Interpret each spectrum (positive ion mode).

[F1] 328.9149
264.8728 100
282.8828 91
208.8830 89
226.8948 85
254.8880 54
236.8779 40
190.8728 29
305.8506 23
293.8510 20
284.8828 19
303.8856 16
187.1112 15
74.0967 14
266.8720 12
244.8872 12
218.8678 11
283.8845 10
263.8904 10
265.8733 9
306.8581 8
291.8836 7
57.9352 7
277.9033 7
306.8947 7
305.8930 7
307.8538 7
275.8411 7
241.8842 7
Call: Likely inorganic or metal-containing ion. Confidence 0.80. Eluted at 13.7 min.

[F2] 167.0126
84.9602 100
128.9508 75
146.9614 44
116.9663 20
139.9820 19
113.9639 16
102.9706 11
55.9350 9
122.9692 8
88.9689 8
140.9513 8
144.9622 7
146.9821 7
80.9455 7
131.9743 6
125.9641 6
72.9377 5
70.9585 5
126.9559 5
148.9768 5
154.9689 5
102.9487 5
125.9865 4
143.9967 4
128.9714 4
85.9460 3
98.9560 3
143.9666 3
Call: Likely inorganic or metal-containing ion. Confidence 0.80. Eluted at 13.7 min.

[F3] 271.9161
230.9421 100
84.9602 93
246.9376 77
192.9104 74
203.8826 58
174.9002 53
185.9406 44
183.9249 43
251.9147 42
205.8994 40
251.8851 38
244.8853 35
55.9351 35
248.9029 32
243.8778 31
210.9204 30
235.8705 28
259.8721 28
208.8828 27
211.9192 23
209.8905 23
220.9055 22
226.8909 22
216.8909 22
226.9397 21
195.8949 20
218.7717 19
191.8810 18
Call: Likely inorganic or metal-containing ion. Confidence 0.65. Eluted at 13.7 min.

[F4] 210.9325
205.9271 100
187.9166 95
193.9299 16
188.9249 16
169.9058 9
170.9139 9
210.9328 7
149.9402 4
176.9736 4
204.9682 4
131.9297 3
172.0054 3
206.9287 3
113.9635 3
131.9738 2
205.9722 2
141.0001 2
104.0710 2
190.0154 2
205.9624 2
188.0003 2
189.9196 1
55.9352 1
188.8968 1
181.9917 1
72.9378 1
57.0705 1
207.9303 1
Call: Likely inorganic or metal-containing ion. Confidence 0.80. Eluted at 13.8 min.

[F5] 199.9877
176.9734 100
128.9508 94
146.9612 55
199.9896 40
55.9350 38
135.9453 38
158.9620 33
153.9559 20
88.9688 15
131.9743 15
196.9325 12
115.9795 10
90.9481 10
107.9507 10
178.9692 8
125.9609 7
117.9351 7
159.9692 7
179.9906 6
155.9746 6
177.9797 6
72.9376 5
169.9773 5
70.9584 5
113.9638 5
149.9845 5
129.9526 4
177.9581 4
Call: Likely inorganic or metal-containing ion. Confidence 0.80. Eluted at 13.8 min.

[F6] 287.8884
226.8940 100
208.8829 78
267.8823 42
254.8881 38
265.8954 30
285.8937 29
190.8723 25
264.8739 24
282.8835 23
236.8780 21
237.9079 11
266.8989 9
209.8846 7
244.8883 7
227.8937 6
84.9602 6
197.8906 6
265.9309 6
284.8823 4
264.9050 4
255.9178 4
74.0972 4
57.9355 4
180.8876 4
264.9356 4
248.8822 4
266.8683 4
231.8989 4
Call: Likely inorganic or metal-containing ion. Confidence 0.80. Eluted at 13.8 min.

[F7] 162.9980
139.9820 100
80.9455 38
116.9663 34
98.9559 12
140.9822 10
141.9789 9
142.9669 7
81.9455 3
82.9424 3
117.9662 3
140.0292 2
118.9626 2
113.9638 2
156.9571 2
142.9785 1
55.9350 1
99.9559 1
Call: Likely inorganic or metal-containing ion. Confidence 0.80. Eluted at 13.8 min.

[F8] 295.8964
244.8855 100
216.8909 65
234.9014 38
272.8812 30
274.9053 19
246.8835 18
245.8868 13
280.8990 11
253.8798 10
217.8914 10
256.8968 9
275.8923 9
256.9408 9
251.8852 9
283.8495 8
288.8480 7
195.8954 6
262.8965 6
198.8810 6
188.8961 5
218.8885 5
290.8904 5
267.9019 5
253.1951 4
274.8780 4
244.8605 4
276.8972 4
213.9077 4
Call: Likely inorganic or metal-containing ion. Confidence 0.80. Eluted at 13.8 min.

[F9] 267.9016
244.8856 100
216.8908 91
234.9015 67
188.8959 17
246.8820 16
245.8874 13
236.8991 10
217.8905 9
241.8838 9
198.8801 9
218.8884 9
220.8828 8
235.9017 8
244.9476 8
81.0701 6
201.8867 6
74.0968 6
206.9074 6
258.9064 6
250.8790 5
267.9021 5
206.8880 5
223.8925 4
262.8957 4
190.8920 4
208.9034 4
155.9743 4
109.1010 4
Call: Likely inorganic or metal-containing ion. Confidence 0.80. Eluted at 13.8 min.

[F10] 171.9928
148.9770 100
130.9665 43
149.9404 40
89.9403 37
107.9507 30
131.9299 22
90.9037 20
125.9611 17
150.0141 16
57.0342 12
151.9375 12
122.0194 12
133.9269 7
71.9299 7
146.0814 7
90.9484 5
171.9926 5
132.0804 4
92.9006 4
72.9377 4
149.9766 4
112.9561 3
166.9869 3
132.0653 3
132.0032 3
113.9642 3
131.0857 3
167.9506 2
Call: Likely inorganic or metal-containing ion. Confidence 0.80. Eluted at 13.8 min.

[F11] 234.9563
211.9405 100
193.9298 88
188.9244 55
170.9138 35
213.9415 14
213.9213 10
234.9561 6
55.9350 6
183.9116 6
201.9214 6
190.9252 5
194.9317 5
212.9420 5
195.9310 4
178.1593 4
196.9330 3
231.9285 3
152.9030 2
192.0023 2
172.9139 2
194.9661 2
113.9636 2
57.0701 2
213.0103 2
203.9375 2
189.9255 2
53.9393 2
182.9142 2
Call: Likely inorganic or metal-containing ion. Confidence 0.80. Eluted at 13.8 min.

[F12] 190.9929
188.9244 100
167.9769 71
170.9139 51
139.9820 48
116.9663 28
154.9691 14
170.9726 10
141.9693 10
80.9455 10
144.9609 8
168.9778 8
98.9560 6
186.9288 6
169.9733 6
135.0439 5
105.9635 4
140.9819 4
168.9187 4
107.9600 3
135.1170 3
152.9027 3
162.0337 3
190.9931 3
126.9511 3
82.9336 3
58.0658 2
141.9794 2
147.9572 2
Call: Likely inorganic or metal-containing ion. Confidence 0.80. Eluted at 13.8 min.

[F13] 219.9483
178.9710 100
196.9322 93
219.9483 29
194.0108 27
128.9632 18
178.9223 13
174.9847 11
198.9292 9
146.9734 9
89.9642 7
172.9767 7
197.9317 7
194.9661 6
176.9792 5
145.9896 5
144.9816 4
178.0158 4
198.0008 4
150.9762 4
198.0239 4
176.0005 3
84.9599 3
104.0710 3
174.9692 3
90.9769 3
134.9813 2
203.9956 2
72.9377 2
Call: Likely inorganic or metal-containing ion. Confidence 0.80. Eluted at 13.8 min.

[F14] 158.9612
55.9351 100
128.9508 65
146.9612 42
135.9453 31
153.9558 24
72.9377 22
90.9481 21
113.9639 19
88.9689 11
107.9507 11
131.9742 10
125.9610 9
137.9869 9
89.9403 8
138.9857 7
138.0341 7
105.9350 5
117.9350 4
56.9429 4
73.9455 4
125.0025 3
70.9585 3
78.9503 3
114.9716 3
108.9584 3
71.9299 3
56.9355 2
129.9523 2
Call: Likely inorganic or metal-containing ion. Confidence 0.80. Eluted at 13.8 min.

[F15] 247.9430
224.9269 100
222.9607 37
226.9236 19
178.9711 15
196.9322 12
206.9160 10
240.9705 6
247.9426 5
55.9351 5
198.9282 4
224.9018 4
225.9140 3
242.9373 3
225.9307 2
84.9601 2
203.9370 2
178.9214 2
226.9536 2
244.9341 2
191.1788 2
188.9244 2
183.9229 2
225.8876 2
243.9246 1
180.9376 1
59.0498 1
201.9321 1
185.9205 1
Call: Likely inorganic or metal-containing ion. Confidence 0.80. Eluted at 13.8 min.

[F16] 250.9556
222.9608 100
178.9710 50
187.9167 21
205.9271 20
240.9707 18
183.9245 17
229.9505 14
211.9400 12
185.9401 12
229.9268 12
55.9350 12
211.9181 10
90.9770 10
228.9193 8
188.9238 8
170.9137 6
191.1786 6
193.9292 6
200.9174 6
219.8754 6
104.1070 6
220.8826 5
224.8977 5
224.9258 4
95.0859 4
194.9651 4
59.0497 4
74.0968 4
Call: Likely inorganic or metal-containing ion. Confidence 0.80. Eluted at 13.8 min.

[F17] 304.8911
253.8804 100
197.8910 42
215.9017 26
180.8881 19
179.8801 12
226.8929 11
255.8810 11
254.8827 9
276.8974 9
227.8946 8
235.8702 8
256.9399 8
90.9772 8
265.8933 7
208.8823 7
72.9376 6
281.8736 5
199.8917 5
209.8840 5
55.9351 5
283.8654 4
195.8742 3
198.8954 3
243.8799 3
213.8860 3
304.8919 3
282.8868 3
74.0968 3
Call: Likely inorganic or metal-containing ion. Confidence 0.80. Eluted at 13.8 min.

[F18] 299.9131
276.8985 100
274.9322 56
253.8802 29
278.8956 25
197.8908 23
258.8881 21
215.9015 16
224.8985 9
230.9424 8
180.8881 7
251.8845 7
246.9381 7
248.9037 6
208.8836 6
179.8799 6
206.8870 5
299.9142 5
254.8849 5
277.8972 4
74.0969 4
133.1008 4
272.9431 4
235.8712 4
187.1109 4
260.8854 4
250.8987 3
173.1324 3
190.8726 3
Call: Likely inorganic or metal-containing ion. This scan alone may not settle the call. Confidence 0.60. Eluted at 13.8 min.

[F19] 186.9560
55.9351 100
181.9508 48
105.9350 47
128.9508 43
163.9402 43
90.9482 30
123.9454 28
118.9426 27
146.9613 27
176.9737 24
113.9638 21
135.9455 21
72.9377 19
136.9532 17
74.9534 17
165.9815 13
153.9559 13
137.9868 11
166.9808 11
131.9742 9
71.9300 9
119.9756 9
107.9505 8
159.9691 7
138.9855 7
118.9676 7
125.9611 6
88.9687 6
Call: Likely inorganic or metal-containing ion. Confidence 0.80. Eluted at 13.8 min.

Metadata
Source given for the study: environmental samples
MS platform: Q Exactive HF
Preparation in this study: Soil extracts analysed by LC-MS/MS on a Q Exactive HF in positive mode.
Setting: forest
Material: forest soil
Method: positive mode LC-MS/MS, Q Exactive HF
Project: Tuebingen Forest Soil Meta-Metabolome
Tags: Soil, Meta-Metabolome
